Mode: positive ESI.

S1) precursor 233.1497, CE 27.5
strong (>30%): 74.0608 [C3H8NO+]
medium (5-30%): 86.0970 [C5H12N+] 56.0503 [C3H6N+] 132.1020 [C6H14NO2+] 84.0815 [C5H10N+] 107.0496 [C7H7O+] 84.0450 [C4H6NO+] 72.0816 [C4H10N+] 187.1441 [C9H19N2O2+] 233.1473
weak (<5%): 76.0222 134.0813 [C5H12NO3+] 104.1074 [C5H14NO+] 56.9656 58.0661 215.1391 57.0343 70.0660
Which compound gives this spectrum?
Likely formula C10H20N2O4 ([M+H]+, ion C10H21N2O4+). Class: Carboxylic acids and derivatives. Estimated probability 0.96.
Ranked candidates for C10H20N2O4 [M+H]+: Threonylleucine, CC(C)CC(NC(=O)C(N)C(C)O)C(=O)O: 30%; Thr-Ile, CCC(C)C(NC(=O)C(N)C(C)O)C(=O)O: 10%; none of these: 60%

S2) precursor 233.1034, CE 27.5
strong (>30%): 139.0615 [C5H7N4O+]
medium (5-30%): 97.0401 [C4H5N2O+] 233.1035 [C11H13N4O2+ (precursor)] 84.0814 [C5H10N+] 116.9863 86.0971 56.9657 70.0660 [C4H8N+] 72.0816 134.9965 98.9758
weak (<5%): 119.0193 161.0295 107.0496 74.0608 98.0969 193.0009
What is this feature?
Ion formula probably C11H13N4O2+. Estimated probability 0.59.

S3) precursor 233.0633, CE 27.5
strong (>30%): 139.0614 [C4H11O5+]
medium (5-30%): 97.0401 134.9966 161.0295 119.0192 86.0970 72.0815 56.9656 116.9862 70.0659 233.0656 [C7H14NaO7+ (precursor)]
weak (<5%): 84.0814 98.9758 133.0346 84.0450 121.0348 131.0190 103.0244
What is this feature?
Ion formula probably C7H14NaO7+. The call may need more than this one scan. Estimated probability 0.78.
Ranked candidates for C7H14O7 [M+Na]+: 1-methoxycyclohexane-1,2,3,4,5,6-hexol, COC1(O)C(O)C(O)C(O)C(O)C1O: 5%; 2-(hydroxymethyl)-6-methylperoxyoxane-3,4,5-triol, COOC1OC(CO)C(O)C(O)C1O: 4%; 6-(hydroxymethyl)-2-methoxyoxane-2,3,4,5-tetrol, COC1(O)OC(CO)C(O)C(O)C1O: 3%; none of these: 88%

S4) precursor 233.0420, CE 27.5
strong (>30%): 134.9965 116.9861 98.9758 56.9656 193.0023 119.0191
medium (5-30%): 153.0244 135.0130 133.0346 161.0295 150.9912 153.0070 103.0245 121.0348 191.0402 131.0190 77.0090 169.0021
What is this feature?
Probably not a sample metabolite as such: calcium adduct ion, CaC4H14N2O5Na+. Estimated probability 0.61.

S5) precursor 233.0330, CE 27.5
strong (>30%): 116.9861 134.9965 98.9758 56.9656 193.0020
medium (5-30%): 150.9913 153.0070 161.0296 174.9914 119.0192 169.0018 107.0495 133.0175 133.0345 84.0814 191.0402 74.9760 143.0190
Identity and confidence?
By mass alone: 84.0814 C5H10N+.

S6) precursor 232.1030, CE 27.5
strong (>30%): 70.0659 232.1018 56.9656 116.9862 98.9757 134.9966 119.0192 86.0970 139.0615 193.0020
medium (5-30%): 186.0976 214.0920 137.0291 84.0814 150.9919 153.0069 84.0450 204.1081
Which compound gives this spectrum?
Mass differences fit H2O to 214.0920, CO to 204.1081, CH2O2 to 186.0976. By mass alone: 139.0615 C5H7N4O+.

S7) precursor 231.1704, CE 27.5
strong (>30%): 72.0816 [C4H10N+]
medium (5-30%): 55.0551 [C4H7+] 86.0971 [C5H12N+]
weak (<5%): 132.1021 70.0660 84.0814
Best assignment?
[M+H]+ of C11H22N2O3; a weak lead is Valylleucine, CC(C)CC(NC(=O)C(N)C(C)C)C(=O)O or something close to it. Class: Carboxylic acids and derivatives. Estimated probability 0.59.
Ranked candidates for C11H22N2O3 [M+H]+: Valylleucine, CC(C)CC(NC(=O)C(N)C(C)C)C(=O)O: 59%; ValylIsoleucine, CCC(C)C(NC(=O)C(N)C(C)C)C(=O)O: 4%; none of these: 37%

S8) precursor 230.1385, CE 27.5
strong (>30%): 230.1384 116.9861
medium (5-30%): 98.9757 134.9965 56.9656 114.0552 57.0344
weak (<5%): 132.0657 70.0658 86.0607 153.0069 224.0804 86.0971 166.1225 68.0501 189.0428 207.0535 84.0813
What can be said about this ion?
Ion formula probably C11H20NO4+.

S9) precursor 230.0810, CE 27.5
strong (>30%): 107.0495 [C7H7O+] 124.0394 [C6H6NO2+]
weak (<5%): 70.0659 56.9656 72.0815 84.0814 86.0606 116.9863 131.9741 98.0606 134.9963 98.9757 72.9378 80.0502
What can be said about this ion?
Likely formula C13H11NO3 ([M+H]+, ion C13H12NO3+). Estimated probability 0.90.
Ranked candidates for C13H11NO3 [M+H]+: (2-hydroxyphenyl)methyl pyridine-3-carboxylate, O=C(OCc1ccccc1O)c1cccnc1: 16%; none of these: 84%

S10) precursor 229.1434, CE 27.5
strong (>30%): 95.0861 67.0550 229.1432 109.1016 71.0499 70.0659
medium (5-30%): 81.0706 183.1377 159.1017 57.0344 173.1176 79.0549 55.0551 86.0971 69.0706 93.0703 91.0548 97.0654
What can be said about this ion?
Mass differences fit CH2O2 to 183.1377. By mass alone: 173.1176 C9H17O3+, 159.1017 C8H15O3+, 109.1016 C8H13+, 97.0654 C6H9O+, 95.0861 C7H11+, 93.0703 C7H9+, 86.0971 C5H12N+, 81.0706 C6H9+, 79.0549 C6H7+.

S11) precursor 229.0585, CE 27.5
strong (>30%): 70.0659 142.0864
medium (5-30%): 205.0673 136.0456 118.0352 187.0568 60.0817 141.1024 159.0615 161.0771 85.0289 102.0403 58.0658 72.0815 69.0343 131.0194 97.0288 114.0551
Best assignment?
By mass alone: 114.0551 C5H8NO2+, 97.0288 C5H5O2+, 85.0289 C4H5O2+, 72.0815 C4H10N+. Possible markers: 85.0289 (the acylcarnitine marker).

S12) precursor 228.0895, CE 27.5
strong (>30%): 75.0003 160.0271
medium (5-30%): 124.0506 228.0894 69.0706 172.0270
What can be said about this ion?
Mass differences fit C5H8 to 160.0271. By mass alone: 124.0506 C5H6N3O+.

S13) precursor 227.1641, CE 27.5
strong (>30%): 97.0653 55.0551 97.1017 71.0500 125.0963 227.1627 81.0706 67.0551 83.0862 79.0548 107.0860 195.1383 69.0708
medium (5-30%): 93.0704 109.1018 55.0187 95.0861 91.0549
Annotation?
Mass differences fit CH4O to 195.1383. By mass alone: 125.0963 C8H13O+, 109.1018 C8H13+, 107.0860 C8H11+, 97.1017 C7H13+, 97.0653 C6H9O+, 95.0861 C7H11+, 93.0704 C7H9+, 83.0862 C6H11+, 81.0706 C6H9+, 79.0548 C6H7+.

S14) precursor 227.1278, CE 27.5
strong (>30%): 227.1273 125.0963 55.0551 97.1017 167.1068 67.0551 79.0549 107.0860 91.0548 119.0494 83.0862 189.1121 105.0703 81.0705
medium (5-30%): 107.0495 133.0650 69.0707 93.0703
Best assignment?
Mass differences fit C2H4O2 to 167.1068, C6H10O4 to 81.0705. By mass alone: 125.0963 C8H13O+, 107.0860 C8H11+, 107.0495 C7H7O+, 105.0703 C8H9+, 97.1017 C7H13+, 93.0703 C7H9+, 91.0548 C7H7+, 83.0862 C6H11+, 81.0705 C6H9+, 79.0549 C6H7+. Possible markers: 91.0548 (benzyl or tropylium).

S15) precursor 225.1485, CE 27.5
strong (>30%): 207.1380 [C13H19O2+] 151.1118 [C10H15O+] 207.0807 93.0705 [C7H9+] 105.0703 [C8H9+] 107.0858 [C8H11+] 179.0857 107.0496 [C7H7O+] 131.0492 81.0706 [C6H9+]
medium (5-30%): 79.0550 [C6H7+] 95.0860 [C7H11+] 123.0806 [C8H11O+] 178.0774 99.0446 [C5H7O2+] 109.0653 [C7H9O+] 225.1485 [C13H21O3+ (precursor)] 210.0676
What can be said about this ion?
Likely formula C13H20O3 ([M+H]+, ion C13H21O3+). Estimated probability 0.84.

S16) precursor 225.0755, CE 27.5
strong (>30%): 207.0650 [C11H11O4+] 175.0389 [C10H7O3+] 119.0493 [C8H7O+] 91.0547 [C7H7+ benzyl/tropylium] 147.0439 [C9H7O2+ coumaroyl acylium]
medium (5-30%): 192.0416 [C10H8O4+•] 85.0289 [C4H5O2+] 69.0706 [C5H9+] 149.0232 [C8H5O3+] 95.0495 [C6H7O+] 164.0467 118.0416 123.1171 57.0707 [C4H9+] 179.0700 [C10H11O3+] 81.0705 [C6H9+]
weak (<5%): 65.0394 [C5H5+] 132.0209
What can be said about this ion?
Likely Sinapic acid, COc1cc(C=CC(=O)O)cc(OC)c1O (C11H12O5, [M+H]+). Estimated probability 0.83.
Ranked candidates for C11H12O5 [M+H]+: Sinapic acid, COc1cc(C=CC(=O)O)cc(OC)c1O: 83%; none of these: 17%

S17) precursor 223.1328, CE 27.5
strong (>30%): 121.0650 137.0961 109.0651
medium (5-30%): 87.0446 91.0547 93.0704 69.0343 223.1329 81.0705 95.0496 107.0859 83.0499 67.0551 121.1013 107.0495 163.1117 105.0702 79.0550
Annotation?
Mass differences fit C2H4O2 to 163.1117. By mass alone: 163.1117 C11H15O+, 137.0961 C9H13O+, 121.1013 C9H13+, 121.0650 C8H9O+, 109.0651 C7H9O+, 107.0859 C8H11+, 107.0495 C7H7O+, 105.0702 C8H9+, 95.0496 C6H7O+, 93.0704 C7H9+, 91.0547 C7H7+, 87.0446 C4H7O2+, 83.0499 C5H7O+, 81.0705 C6H9+. Possible markers: 91.0547 (benzyl or tropylium).

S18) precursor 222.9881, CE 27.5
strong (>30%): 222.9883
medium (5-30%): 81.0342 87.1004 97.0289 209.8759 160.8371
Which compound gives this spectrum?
Not annotated.

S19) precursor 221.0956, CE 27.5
strong (>30%): 133.0319 [C5H9O2S+] 105.0009 [C3H5O2S+]
medium (5-30%): 221.0956 [C8H17N2O3S+ (precursor)] 86.0607 [C4H8NO+] 132.0477 [C5H10NOS+] 175.0868 158.0601 126.0552 [C6H8NO2+] 130.0654 150.0583 [C5H12NO2S+] 157.0758
weak (<5%): 203.0838 174.0582 55.0187 204.0682 115.0217 84.0449 115.0869
Which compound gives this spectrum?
Likely formula C8H16N2O3S ([M+H]+, ion C8H17N2O3S+). Class: Carboxylic acids and derivatives. Estimated probability 0.90.
Ranked candidates for C8H16N2O3S [M+H]+: NCCC(=O)NCCSCCC(=O)O (in silico): 16%; none of these: 84%

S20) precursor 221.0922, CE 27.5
strong (>30%): 175.0867 [C10H11N2O+] 158.0601 [C10H8NO+] 130.0653 [C9H8N+] 132.0445 [C8H6NO+]
medium (5-30%): 157.0761 [C10H9N2+] 221.0921 [C11H13N2O3+ (precursor)] 121.0651 [C8H9O+]
weak (<5%): 105.0703 [C8H9+] 93.0706 [C7H9+] 94.0656 [C6H8N+] 81.0341 [C5H5O+] 91.0544 97.0654 133.1009 79.0548 119.0861 175.1117 204.0656
What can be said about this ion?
[M+H]+ of C11H12N2O3; best candidate, uncertain: Oxindolylalanine, NC(CC1C(=O)Nc2ccccc21)C(=O)O. Estimated probability 0.62.
Ranked candidates for C11H12N2O3 [M+H]+: Oxindolylalanine, NC(CC1C(=O)Nc2ccccc21)C(=O)O: 62%; O=C(O)C1CC2c3ccccc3NOC2N1: 4%; 2-(3-amino-2-oxo-3,4-dihydro-1H-quinolin-4-yl)acetic acid, NC1C(=O)Nc2ccccc2C1CC(=O)O: 4%; O=C(O)C1CC2(O)c3ccccc3NC2N1: 3%; none of these: 27%

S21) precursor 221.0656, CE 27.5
strong (>30%): 85.0291 [C4H5O2+] 97.0290 [C5H5O2+] 69.0343 [C4H5O+] 127.0393 [C6H7O3+]
medium (5-30%): 175.0868 130.0652 158.0602 61.0293 [C2H5O2+] 99.0446 [C5H7O2+] 81.0342 [C5H5O+] 132.0445 57.0343 [C3H5O+] 111.0808 67.0551 [C5H7+] 121.0648 70.0658 145.0496 [C6H9O4+]
weak (<5%): 72.0816
What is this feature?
Likely formula C8H12O7 ([M+H]+, ion C8H13O7+). Estimated probability 0.80.

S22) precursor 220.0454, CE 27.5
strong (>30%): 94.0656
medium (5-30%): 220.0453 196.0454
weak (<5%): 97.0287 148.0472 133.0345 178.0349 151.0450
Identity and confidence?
Candidate ion formulas, none certain: C7H10NO7+, score 0.79. Top candidate: [M+H]+ of C7H9NO7.

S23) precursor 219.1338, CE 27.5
strong (>30%): 60.0452 [C2H6NO+] 86.0970 [C5H12N+] 132.1020 [C6H14NO2+]
medium (5-30%): 203.1433 173.1285 [C8H17N2O2+]
weak (<5%): 219.1358 [C9H19N2O4+ (precursor)] 121.1015 87.0557 119.0855 201.1227 133.1011 93.0705 98.9758 105.0703 128.1070 159.0287
Which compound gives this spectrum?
[M+H]+ of C9H18N2O4; a weak lead is Serylleucine, CC(C)CC(NC(=O)C(N)CO)C(=O)O or something close to it. Estimated probability 0.64.
Ranked candidates for C9H18N2O4 [M+H]+: Serylleucine, CC(C)CC(NC(=O)C(N)CO)C(=O)O: 64%; Ser-Ile, CCC(C)C(NC(=O)C(N)CO)C(=O)O: 5%; none of these: 31%

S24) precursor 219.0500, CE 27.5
strong (>30%): 159.0289 [C6H7O5+] 103.0394 [C4H7O3+] 75.0448 [C3H7O2+] 71.0135 [C3H3O2+] 146.0601 203.1432 61.0293 [C2H5O2+] 87.0447 [C4H7O2+]
medium (5-30%): 173.0715 131.0341 [C5H7O4+] 187.0238 [C7H7O6+] 89.0239 [C3H5O3+] 55.0187 [C3H3O+] 119.0860 121.1017 131.0605 133.1013 219.0501 [C8H11O7+ (precursor)]
Identity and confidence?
Likely formula C8H10O7 ([M+H]+, ion C8H11O7+). Estimated probability 0.90.

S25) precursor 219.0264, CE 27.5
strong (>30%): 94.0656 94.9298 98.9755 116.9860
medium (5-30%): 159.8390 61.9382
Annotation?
Reads as inorganic or metal-containing ion. Estimated probability 0.65.

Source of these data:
Species named by the depositors: Cucurbita moschata
MS platform: Q Exactive
Title: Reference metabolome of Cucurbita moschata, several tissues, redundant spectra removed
